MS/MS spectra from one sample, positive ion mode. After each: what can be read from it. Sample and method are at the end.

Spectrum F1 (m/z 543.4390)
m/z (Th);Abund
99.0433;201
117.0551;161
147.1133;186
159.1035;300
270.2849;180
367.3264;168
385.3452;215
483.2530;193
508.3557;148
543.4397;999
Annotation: Low-mass fragments fit 117.0551 C5H9O3+. No confident formula. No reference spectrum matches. Observed at 5.7 min.

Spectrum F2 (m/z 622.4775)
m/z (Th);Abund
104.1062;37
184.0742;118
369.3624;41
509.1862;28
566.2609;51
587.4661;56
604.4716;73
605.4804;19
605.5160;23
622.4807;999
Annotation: Precursor loses H2O to 604.4716. Ion formula probably C33H69NO7P+. Class: Glycerophospholipids. (p = 0.73). Observed at 5.6 min.

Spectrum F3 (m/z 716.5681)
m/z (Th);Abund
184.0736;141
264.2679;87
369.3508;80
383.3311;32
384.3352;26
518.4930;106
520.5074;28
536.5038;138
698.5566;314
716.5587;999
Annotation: Precursor loses H2O to 698.5566, C6H12O6 to 536.5038. No confident formula. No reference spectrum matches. Observed at 6.0 min.

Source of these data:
Species: Rattus norvegicus
Run details: genotype: high capacity runner; method: reversed phase LC-QTOF; treatment: caloric restriction 40%; time: 52 weeks of diet; material: plasma; feeding state: Fast
Project: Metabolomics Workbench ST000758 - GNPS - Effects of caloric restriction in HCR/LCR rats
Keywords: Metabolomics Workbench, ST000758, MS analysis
